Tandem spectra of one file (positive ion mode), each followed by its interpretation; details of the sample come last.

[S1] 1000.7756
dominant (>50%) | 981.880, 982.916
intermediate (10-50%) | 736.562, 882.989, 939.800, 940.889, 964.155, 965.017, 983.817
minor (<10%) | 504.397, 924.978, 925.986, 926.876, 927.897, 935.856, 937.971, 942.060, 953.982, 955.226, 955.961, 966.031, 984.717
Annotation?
Ion formula probably C60H107NO8P+. This scan alone may not settle the call. Much of the strong signal is not assigned to this ion. Elutes at 24.9 min.

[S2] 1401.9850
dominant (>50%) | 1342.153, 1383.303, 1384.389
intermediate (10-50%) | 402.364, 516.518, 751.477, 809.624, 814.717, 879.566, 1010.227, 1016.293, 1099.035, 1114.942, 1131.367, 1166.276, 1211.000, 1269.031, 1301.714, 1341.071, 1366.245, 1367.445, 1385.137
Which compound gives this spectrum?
Ion formula probably C77H143O17P2+. This ion alone may not settle the call. Much of the strong signal is not assigned to this ion. Elutes at 25.0 min.

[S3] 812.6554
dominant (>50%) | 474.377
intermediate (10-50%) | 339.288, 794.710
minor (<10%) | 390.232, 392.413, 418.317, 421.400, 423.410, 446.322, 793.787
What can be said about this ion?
The ion is C47H91NO7P+. This scan alone may not settle the call. Elutes at 24.9 min.

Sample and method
Sample origin: Homo sapiens
Mass spectrometer: LTQ Orbitrap Velos
Study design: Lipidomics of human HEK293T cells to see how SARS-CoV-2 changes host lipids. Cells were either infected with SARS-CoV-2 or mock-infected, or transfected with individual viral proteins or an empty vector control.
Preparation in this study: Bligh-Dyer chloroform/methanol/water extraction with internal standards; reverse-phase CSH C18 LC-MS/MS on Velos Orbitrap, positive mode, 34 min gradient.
Run details: material: cells; time: 24 h; treatment: SARS-CoV-2 infection (USA-WA1/2020); strain: HEK293T-ACE2
Study: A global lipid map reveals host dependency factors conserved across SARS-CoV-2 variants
